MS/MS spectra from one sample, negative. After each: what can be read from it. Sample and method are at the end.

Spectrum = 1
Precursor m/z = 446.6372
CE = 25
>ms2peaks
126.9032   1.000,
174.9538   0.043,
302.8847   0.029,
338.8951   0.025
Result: Reads as inorganic or metal-containing ion. Confidence 0.65. RT = 18.2 min

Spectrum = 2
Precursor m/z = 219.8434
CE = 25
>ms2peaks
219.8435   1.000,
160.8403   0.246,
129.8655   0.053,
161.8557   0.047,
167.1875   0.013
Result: Reads as inorganic or metal-containing ion. A better scan would help confirm this. Confidence 0.78. RT = 18.2 min

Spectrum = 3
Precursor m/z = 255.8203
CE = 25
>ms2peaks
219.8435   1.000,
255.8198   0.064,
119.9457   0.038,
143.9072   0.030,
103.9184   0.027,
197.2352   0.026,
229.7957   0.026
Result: Reads as inorganic or metal-containing ion. Confidence 0.80. RT = 18.2 min

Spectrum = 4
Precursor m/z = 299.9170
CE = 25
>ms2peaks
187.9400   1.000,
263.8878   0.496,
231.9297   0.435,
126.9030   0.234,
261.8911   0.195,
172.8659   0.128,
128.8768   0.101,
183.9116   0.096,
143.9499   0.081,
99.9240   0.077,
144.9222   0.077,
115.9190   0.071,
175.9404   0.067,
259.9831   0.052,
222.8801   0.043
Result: Reads as inorganic or metal-containing ion. Confidence 0.80. RT = 18.2 min

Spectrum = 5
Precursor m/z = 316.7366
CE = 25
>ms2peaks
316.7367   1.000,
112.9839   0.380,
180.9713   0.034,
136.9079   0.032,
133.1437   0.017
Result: Reads as inorganic or metal-containing ion. Confidence 0.80. The spectrum may be mixed. RT = 18.2 min

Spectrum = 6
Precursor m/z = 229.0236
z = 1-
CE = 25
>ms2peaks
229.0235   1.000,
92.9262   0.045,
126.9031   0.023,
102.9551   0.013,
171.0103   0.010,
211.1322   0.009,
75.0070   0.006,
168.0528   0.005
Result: Reads as inorganic or metal-containing ion. Confidence 0.80. RT = 18.2 min

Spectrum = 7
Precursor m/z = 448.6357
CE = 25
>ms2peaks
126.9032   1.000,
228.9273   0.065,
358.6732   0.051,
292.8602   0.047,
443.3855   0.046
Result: Reads as inorganic or metal-containing ion. Confidence 0.65. RT = 18.2 min

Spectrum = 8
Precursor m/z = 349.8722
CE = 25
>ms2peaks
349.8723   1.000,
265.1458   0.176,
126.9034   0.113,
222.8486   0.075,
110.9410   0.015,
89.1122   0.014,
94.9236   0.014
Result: Reads as inorganic or metal-containing ion. Confidence 0.80. RT = 18.2 min

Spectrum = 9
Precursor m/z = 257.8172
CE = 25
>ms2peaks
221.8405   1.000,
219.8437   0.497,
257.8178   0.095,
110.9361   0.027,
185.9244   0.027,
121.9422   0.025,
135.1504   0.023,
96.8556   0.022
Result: Reads as inorganic or metal-containing ion. A better scan would help confirm this. Confidence 0.78. RT = 18.2 min

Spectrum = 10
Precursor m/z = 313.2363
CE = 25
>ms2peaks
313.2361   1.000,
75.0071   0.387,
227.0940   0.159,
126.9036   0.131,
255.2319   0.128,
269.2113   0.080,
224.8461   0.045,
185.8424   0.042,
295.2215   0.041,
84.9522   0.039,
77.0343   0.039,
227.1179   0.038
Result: Ion formula probably C18H33O4-. A better scan would help confirm this. RT = 18.2 min

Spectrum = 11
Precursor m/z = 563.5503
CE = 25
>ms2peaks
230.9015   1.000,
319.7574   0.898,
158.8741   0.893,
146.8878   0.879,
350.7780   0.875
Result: Reads as inorganic or metal-containing ion. Confidence 0.65. RT = 18.2 min

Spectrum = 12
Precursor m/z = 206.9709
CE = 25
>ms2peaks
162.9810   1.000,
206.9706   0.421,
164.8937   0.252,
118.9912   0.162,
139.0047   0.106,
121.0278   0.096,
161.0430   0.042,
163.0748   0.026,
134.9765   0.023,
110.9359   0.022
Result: Reads as inorganic or metal-containing ion. A better scan would help confirm this. Confidence 0.78. RT = 18.2 min

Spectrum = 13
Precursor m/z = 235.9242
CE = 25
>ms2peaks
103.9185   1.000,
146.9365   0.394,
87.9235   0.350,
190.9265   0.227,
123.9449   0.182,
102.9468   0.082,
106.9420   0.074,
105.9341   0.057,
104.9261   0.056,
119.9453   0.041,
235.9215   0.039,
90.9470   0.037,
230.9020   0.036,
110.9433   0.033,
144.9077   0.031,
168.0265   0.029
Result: Reads as inorganic or metal-containing ion. Confidence 0.80. RT = 18.2 min

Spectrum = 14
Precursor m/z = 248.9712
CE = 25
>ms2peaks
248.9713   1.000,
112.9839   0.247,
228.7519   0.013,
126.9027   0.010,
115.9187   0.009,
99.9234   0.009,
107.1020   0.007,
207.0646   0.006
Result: Reads as inorganic or metal-containing ion. Confidence 0.80. RT = 18.2 min

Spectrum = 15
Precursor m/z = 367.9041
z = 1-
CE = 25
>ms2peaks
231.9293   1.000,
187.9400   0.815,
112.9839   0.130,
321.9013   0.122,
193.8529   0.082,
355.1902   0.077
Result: Reads as inorganic or metal-containing ion. Confidence 0.80. RT = 18.2 min

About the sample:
Organism: Mus musculus
Mass spectrometer: Thermo Q Exactive Plus Orbitrap
Treatment: high-fat diet
Method: negative mode, reversed phase C18
Genotype: LBP overexpression knock-in (LBP KI/KI)
Time: 16 weeks
Material: liver
Sample: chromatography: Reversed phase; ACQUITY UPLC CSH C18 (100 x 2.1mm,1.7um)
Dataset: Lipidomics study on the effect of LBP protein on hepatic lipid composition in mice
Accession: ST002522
